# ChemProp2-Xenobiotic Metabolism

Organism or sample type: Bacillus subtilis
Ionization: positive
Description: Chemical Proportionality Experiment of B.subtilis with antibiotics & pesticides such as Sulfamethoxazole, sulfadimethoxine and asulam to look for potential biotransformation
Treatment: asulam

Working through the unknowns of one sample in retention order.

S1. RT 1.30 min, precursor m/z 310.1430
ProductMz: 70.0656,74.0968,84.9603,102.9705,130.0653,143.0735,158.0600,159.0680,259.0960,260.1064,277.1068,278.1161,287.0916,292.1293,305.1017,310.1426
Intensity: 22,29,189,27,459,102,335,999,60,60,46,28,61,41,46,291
Likely formula C19H19NO3 ([M+H]+, ion C19H20NO3+). Confidence 0.72.
Assigned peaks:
310.1426 C19H20NO3+ precursor
159.0680 C10H9NO+•
158.0600 C10H8NO+
143.0735 C10H9N+•
130.0653 C9H8N+

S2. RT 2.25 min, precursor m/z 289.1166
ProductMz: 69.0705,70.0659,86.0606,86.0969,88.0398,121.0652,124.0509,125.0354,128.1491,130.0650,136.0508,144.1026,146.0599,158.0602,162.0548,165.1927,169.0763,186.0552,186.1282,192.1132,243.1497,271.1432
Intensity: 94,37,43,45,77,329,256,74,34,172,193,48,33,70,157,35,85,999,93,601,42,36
Small ions: 130.0650 C9H8N+, 124.0509 C5H6N3O+, 121.0652 C8H9O+, 88.0398 C3H6NO2+.

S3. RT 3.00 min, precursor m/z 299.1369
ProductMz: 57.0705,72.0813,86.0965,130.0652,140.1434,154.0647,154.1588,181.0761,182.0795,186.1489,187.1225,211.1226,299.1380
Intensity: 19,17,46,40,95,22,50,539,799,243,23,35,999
Small ions: 140.1434 C9H18N+, 86.0965 C5H12N+.

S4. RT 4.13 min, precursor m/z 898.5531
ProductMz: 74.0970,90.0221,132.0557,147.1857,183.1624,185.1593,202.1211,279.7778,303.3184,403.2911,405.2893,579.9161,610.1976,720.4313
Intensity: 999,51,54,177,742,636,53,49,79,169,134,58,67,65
Small ions: 132.0557 C7H6N3+, 74.0970 C4H12N+.

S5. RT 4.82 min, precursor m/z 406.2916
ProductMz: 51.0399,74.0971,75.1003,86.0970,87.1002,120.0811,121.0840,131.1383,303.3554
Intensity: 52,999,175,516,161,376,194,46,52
Small ions: 120.0811 C8H10N+, 86.0970 C5H12N+.

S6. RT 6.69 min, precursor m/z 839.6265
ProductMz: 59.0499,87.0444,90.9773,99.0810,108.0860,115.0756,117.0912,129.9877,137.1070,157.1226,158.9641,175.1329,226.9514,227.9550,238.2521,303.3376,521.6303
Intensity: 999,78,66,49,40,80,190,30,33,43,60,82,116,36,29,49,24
Small ions: 117.0912 C6H13O2+, 115.0756 C6H11O2+, 87.0444 C4H7O2+.

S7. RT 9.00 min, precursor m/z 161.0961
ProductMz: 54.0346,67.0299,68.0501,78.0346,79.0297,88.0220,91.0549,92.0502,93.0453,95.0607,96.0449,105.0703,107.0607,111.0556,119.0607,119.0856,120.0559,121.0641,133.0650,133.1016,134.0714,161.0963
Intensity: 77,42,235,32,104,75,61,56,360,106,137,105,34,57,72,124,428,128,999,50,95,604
Ion formula probably C11H13O+.
